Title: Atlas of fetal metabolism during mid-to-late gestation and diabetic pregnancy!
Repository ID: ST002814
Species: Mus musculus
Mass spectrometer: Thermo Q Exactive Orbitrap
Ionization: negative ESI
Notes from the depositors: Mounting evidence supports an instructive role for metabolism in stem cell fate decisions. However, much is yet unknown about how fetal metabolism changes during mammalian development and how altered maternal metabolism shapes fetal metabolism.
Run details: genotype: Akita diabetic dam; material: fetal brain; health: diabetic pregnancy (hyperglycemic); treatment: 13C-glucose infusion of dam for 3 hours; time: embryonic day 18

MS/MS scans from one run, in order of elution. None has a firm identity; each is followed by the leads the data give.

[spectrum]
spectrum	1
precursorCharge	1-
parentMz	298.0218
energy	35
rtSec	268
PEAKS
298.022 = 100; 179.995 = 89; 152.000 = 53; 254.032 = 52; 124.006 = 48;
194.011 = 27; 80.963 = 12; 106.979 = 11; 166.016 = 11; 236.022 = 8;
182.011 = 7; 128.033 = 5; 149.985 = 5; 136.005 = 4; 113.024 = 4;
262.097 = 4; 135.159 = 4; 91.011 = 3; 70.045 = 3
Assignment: Mass differences fit CO2 to 254.032. Ranked ion formulas (unconfirmed): C11H9ClN3O5- (86% of fragment height).

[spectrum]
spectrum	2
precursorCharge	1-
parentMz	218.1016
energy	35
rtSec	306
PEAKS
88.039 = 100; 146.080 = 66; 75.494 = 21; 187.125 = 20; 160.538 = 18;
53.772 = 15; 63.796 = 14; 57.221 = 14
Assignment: Ion formula probably C9H16NO5-. Some main peaks are unassigned, so the spectrum may be mixed.

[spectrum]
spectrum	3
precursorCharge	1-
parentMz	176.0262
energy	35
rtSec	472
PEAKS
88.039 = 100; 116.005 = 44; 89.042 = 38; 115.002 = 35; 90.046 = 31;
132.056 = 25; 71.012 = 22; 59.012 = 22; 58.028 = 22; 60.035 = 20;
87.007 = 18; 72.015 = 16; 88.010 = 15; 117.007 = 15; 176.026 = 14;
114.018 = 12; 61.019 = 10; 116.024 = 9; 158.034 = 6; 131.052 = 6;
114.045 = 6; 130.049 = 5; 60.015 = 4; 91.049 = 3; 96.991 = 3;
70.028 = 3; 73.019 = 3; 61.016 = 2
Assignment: Ion formula probably C6H7O6-. The selected precursor is its M+1 isotope peak. The spectrum may be mixed.

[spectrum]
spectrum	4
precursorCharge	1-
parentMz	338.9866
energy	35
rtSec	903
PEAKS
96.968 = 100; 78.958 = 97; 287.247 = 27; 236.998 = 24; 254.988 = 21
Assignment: Ion formula probably C6H13O12P2-.

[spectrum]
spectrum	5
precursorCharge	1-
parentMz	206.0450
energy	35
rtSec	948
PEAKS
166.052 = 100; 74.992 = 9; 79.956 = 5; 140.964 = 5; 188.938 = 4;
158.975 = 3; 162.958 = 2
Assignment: Ranked ion formulas (unconfirmed): C7H9FNO5- (42% of fragment height). Top candidate: [M-H]- of C7H10FNO5.

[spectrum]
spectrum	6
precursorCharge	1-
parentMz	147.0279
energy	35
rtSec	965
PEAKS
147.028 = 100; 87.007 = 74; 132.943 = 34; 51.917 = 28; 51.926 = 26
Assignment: Reads as inorganic or metal-containing ion.

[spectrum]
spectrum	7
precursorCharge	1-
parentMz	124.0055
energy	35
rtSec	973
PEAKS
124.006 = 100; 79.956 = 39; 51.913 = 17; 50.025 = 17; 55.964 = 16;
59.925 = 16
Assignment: Reads as inorganic or metal-containing ion. The spectrum may be mixed.

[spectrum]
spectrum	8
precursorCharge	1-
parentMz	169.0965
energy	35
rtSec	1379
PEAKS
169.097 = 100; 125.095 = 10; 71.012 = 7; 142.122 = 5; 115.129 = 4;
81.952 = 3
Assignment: Ion formula probably C8H13N2O2-. The call may need more than this one scan.

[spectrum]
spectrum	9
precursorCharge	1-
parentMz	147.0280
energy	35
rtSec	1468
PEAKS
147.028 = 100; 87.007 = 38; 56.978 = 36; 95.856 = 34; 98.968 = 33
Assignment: Reads as inorganic or metal-containing ion.

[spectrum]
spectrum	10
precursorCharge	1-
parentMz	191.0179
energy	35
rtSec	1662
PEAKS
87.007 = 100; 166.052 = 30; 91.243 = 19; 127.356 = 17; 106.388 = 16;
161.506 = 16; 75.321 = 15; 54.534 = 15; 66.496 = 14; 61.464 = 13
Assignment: Composition C6H7O7-; not identified further. This scan alone may not settle the call. Some main peaks are unassigned, so the spectrum may be mixed.
